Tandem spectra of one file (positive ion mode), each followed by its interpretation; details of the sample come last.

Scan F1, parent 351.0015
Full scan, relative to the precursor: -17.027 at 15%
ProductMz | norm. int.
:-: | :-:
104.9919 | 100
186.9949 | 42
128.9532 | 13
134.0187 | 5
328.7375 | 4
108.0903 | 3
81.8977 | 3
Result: Probably not a sample metabolite as such: salt cluster ion, C8H12O8Na5+. (p = 0.97). Eluted at 7.9 min. Collision energy 35.

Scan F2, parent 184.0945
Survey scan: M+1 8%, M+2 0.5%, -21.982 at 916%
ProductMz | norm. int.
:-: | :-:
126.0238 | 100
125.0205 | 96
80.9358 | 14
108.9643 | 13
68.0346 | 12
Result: Composition C7H15NNaO3+; not identified further. Another ion of the same compound would help confirm this. Much of the strong signal is not assigned to this ion. Eluted at 7.9 min. Collision energy 35.

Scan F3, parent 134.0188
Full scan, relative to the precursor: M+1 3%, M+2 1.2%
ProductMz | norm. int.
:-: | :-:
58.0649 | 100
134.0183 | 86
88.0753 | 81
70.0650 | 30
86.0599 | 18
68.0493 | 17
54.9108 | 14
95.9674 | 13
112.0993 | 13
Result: Unassigned. Eluted at 7.9 min. Collision energy 35.

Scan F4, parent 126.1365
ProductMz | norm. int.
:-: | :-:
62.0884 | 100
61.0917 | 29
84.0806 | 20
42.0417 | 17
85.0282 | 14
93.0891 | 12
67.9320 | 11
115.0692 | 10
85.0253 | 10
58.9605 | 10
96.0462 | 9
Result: No annotation. Eluted at 7.9 min. Collision energy 35.

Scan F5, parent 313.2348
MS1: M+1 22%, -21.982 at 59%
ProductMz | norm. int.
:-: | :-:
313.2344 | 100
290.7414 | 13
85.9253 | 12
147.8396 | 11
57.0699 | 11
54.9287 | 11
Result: Composition C16H34NaO4+; not identified further. Another ion of the same compound would help confirm this. Eluted at 8.0 min. Collision energy 35.

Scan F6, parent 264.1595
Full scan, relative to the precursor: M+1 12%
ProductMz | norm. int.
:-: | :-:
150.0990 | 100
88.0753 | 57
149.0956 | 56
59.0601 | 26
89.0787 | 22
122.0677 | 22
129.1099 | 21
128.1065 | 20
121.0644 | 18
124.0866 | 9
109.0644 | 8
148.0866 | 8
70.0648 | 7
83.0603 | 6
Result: Likely formula C15H21NO3 ([M+H]+, ion C15H22NO3+). Much of the strong signal is not assigned to this ion. Eluted at 8.0 min. Collision energy 35.

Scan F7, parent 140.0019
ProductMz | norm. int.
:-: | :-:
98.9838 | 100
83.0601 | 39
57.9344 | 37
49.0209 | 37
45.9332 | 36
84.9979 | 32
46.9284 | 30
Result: Likely inorganic or metal-containing ion. (p = 0.65). Eluted at 8.0 min. Collision energy 35.

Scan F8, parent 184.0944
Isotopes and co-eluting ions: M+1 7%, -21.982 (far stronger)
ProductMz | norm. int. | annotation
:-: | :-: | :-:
125.0205 | 100 | C4H6NaO3+ loss of C3H9N
184.0940 | 14 | C7H15NNaO3+ precursor
102.0909 | 7 | C5H12NO+ loss of C2H3NaO2
70.0587 | 4 | 
70.9332 | 4 | 
143.0308 | 4 | 
48.9674 | 3 | 
64.9425 | 3 | 
Result: Tentatively Carnitine, C[N+](C)(C)CC(O)CC(=O)O or a related isomer (C7H15NO3, [M+Na]+). (p = 0.50). Eluted at 8.0 min. Collision energy 35.
Ranked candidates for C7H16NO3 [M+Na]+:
- Carnitine, C[N+](C)(C)CC(O)CC(=O)O 29%
- other 71%

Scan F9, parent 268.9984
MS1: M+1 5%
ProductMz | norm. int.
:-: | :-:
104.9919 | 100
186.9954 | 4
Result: Probably not a sample metabolite as such: salt cluster ion, C6H9O6Na4+. A better scan would help confirm this. (p = 0.95). Eluted at 8.0 min. Collision energy 35.

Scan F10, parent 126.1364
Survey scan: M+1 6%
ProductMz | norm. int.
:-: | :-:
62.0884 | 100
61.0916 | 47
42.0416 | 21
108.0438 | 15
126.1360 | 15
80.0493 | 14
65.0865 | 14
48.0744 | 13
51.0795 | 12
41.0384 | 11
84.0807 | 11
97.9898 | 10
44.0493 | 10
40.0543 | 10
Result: Unassigned. Eluted at 8.0 min. Collision energy 35.

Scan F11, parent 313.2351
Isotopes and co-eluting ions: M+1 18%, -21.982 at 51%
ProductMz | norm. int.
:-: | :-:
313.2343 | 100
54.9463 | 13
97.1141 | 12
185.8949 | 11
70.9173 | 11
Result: Composition C16H34NaO4+; not identified further. Another ion of the same compound would help confirm this. Eluted at 8.0 min. Collision energy 35.

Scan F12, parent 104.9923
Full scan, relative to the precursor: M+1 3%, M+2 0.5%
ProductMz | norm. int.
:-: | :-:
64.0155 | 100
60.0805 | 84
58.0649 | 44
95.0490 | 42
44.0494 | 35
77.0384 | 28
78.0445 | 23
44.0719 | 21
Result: Not annotated. Eluted at 8.0 min. Collision energy 35.

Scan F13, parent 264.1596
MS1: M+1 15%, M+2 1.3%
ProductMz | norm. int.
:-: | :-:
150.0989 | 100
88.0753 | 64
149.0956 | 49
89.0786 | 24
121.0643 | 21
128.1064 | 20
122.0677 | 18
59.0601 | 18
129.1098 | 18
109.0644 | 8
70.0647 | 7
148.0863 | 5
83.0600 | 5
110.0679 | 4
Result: Likely formula C15H21NO3 ([M+H]+, ion C15H22NO3+). Much of the strong signal is not assigned to this ion. Eluted at 8.0 min. Collision energy 35.

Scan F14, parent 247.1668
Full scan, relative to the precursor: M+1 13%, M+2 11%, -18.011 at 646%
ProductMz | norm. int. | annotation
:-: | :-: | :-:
124.0865 | 100 | C6H10N3+
82.9446 | 4 | 
104.9920 | 4 | 
148.0864 | 4 | 
83.0601 | 3 | 
126.1613 | 2 | 
Result: Ion formula probably C12H19N6+. (p = 0.74). Eluted at 8.1 min. Collision energy 35.

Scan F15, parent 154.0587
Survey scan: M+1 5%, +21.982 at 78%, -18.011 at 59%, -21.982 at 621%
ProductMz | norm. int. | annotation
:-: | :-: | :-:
136.0477 | 100 | C4H7N3NaO+ loss of H2O
58.0649 | 37 | C3H8N+ loss of CHN2NaO2
59.0728 | 23 | 
73.9204 | 18 | 
Result: Likely formula C4H9N3O2 ([M+Na]+, ion C4H9N3NaO2+). (p = 0.77). Eluted at 8.1 min. Collision energy 35.
Ranked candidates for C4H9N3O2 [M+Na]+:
- Creatine, CN(CC(=O)O)C(=N)N 44%
- 3-(hydrazinylmethylideneamino)propanoic acid, NN=CNCCC(=O)O 4%
- other 52%

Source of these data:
Organism: Homo sapiens
Mass spectrometer: Thermo Orbitrap Fusion Lumos Tribrid
Method: HILIC positive
Treatment: CD19 CAR T cell therapy
Clinical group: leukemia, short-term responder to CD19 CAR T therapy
Time: day 28 after CAR T infusion
Material: bone marrow serum
This injection: sample source: Bone marrow serum
Dataset: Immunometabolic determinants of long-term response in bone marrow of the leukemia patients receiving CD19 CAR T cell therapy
